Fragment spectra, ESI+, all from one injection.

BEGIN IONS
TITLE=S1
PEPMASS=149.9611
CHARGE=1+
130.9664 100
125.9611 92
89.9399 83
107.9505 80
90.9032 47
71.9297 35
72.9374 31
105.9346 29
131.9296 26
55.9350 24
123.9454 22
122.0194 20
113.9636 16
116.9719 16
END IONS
Reads as inorganic or metal-containing ion. tR 0.3 min.

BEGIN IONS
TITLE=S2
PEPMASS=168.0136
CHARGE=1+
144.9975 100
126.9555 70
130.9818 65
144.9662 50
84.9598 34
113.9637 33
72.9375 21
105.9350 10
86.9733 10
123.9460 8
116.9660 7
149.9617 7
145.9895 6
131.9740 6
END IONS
Reads as inorganic or metal-containing ion. tR 0.3 min.

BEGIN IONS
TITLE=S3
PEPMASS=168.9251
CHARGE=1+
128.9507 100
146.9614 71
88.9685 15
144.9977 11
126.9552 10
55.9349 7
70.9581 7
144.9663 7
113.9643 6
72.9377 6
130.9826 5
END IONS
Reads as inorganic or metal-containing ion. tR 0.4 min.

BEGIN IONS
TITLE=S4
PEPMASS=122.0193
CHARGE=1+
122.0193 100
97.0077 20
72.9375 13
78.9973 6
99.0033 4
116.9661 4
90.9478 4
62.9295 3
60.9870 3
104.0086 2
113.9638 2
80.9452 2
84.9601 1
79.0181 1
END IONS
Precursor loses H2O to 104.0086. No formula scored well. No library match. tR 0.5 min.

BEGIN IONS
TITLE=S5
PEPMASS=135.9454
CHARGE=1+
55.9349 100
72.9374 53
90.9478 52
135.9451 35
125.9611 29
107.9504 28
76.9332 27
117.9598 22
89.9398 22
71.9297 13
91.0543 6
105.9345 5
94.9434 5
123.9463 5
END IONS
Reads as inorganic or metal-containing ion. tR 0.5 min.

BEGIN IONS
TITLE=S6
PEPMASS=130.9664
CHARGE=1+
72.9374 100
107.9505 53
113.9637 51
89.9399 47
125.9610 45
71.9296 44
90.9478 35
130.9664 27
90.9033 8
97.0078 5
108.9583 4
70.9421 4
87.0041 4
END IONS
Reads as inorganic or metal-containing ion. tR 0.5 min.

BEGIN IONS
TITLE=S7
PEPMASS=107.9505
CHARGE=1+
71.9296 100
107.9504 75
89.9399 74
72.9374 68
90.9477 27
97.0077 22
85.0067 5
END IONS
Reads as inorganic or metal-containing ion. tR 0.6 min.

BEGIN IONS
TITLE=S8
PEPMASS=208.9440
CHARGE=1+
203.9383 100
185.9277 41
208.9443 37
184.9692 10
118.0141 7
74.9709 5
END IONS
Reads as inorganic or metal-containing ion. A better scan would help confirm this. tR 0.6 min.

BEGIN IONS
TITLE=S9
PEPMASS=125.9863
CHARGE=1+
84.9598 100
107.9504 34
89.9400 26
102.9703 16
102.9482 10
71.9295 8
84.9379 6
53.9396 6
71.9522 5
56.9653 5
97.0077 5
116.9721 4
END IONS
Reads as inorganic or metal-containing ion. tR 0.6 min.

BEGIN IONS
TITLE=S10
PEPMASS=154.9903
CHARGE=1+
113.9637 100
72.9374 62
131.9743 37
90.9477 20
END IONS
Reads as inorganic or metal-containing ion. tR 0.6 min.

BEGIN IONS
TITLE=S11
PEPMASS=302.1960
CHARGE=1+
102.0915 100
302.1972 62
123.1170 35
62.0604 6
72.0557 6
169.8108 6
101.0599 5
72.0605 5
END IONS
[M+H]+ of C15H27NO5; best candidate, uncertain: CC1(C)CC(OC(=O)CCC(=O)O)CC(C)(C)N1CCO. tR 0.7 min.
Peak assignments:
  62.0604 C2H8NO+
  101.0599 C5H9O2+
  102.0915 C5H12NO+
  123.1170 C9H15+
  302.1972 precursor
Candidates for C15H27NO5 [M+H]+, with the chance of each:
  CC1(C)CC(OC(=O)CCC(=O)O)CC(C)(C)N1CCO: 63%
  CC1(C)CC(O)CC(C)(C)N1CCOC(=O)CCC(=O)O: 5%
  CCON1C(C)(C)CC(OC(=O)CCC(=O)O)CC1(C)C: 4%
  CC(O)N1C(C)(C)CC(OC(=O)CCC(=O)O)CC1(C)C: 3%
  none of these: 25%

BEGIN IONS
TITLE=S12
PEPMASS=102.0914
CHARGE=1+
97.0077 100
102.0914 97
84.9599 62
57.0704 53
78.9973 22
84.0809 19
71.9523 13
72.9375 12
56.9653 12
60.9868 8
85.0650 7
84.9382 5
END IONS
The ion is C5H12NO+. Possibly formed in the source. Much of the strong signal is not assigned to this ion. tR 0.7 min.

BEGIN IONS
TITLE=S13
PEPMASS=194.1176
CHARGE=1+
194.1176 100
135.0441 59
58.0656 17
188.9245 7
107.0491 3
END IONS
[M]+ of C11H16NO2; best candidate, uncertain: (4-carboxyphenyl)methyl-trimethylazanium, C[N+](C)(C)Cc1ccc(C(=O)O)cc1. tR 0.8 min.
Peak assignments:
  58.0656 C3H8N+
  107.0491 C7H7O+ (loss of C4H9NO)
  135.0441 C8H7O2+ (loss of C3H9N)
  194.1176 precursor
Candidates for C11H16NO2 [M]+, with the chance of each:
  (4-carboxyphenyl)methyl-trimethylazanium, C[N+](C)(C)Cc1ccc(C(=O)O)cc1: 57%
  (3-carboxyphenyl)methyl-trimethylazanium, C[N+](C)(C)Cc1cccc(C(=O)O)c1: 6%
  none of these: 37%

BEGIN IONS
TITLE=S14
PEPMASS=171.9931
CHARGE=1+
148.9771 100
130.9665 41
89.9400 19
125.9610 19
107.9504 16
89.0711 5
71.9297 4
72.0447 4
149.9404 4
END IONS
Reads as inorganic or metal-containing ion. tR 0.8 min.

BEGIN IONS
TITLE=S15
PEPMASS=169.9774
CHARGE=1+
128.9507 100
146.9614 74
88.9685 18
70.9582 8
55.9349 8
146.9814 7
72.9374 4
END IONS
Reads as inorganic or metal-containing ion. tR 0.8 min.

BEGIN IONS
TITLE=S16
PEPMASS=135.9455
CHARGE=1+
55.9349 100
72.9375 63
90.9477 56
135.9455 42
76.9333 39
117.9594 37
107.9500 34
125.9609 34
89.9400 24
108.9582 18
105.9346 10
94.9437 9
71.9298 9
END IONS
Reads as inorganic or metal-containing ion. tR 1.0 min.

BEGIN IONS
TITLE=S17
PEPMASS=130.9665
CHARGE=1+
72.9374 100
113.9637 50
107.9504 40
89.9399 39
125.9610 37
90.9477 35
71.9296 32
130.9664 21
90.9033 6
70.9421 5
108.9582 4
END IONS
Reads as inorganic or metal-containing ion. tR 1.1 min.

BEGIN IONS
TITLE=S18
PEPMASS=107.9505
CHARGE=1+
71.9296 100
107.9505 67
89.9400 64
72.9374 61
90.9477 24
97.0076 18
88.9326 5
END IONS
Reads as inorganic or metal-containing ion. tR 1.1 min.

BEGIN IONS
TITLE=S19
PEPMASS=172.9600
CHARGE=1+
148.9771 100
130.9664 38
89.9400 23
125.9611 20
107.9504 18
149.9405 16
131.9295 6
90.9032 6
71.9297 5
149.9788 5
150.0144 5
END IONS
Reads as inorganic or metal-containing ion. tR 1.1 min.

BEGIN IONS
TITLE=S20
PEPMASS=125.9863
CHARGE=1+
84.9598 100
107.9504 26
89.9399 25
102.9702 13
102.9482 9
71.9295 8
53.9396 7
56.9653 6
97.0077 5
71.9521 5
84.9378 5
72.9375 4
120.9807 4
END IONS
Reads as inorganic or metal-containing ion. tR 1.1 min.

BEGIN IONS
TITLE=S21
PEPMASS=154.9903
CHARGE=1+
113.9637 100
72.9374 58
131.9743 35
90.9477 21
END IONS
Reads as inorganic or metal-containing ion. tR 1.1 min.

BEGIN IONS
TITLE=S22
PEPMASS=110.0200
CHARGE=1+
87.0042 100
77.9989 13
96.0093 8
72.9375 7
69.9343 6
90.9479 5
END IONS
Probably not a sample metabolite as such: magnesium adduct ion, MgC2H4N3O+. A better scan would help confirm this. tR 1.2 min.

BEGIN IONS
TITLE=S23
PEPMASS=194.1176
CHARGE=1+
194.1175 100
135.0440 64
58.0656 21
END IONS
[M]+ of C11H16NO2; best candidate, uncertain: (4-carboxyphenyl)methyl-trimethylazanium, C[N+](C)(C)Cc1ccc(C(=O)O)cc1. tR 1.3 min.
Peak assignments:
  58.0656 C3H8N+
  135.0440 C8H7O2+ (loss of C3H9N)
  194.1175 precursor
Candidates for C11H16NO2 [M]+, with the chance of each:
  (4-carboxyphenyl)methyl-trimethylazanium, C[N+](C)(C)Cc1ccc(C(=O)O)cc1: 58%
  (3-carboxyphenyl)methyl-trimethylazanium, C[N+](C)(C)Cc1cccc(C(=O)O)c1: 6%
  none of these: 36%

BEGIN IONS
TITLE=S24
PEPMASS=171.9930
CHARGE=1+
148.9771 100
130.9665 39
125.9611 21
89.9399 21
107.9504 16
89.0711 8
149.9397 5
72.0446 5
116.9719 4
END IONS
Reads as inorganic or metal-containing ion. tR 1.3 min.

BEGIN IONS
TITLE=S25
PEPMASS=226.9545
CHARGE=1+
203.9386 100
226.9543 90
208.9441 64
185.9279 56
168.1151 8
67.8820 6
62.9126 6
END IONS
Reads as inorganic or metal-containing ion. tR 1.4 min.

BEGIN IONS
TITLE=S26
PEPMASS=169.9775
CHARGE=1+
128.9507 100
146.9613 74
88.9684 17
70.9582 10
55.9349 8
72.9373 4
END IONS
Reads as inorganic or metal-containing ion. tR 1.5 min.

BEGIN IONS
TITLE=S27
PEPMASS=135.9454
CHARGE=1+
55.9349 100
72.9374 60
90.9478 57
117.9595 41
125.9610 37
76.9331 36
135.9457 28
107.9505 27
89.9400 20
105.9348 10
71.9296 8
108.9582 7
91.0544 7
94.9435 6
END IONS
Reads as inorganic or metal-containing ion. tR 1.5 min.

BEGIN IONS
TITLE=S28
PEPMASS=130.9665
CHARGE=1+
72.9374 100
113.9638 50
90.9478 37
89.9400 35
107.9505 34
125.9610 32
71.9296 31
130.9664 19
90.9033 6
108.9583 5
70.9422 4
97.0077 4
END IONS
Reads as inorganic or metal-containing ion. tR 1.6 min.

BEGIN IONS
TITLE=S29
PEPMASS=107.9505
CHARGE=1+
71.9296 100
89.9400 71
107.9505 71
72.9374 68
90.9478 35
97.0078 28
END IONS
Reads as inorganic or metal-containing ion. tR 1.6 min.

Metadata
Mass spectrometer: Q Exactive
Method: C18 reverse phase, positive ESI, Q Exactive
Run type: blank
Title: ABX 3D Mouse Plates 17-21
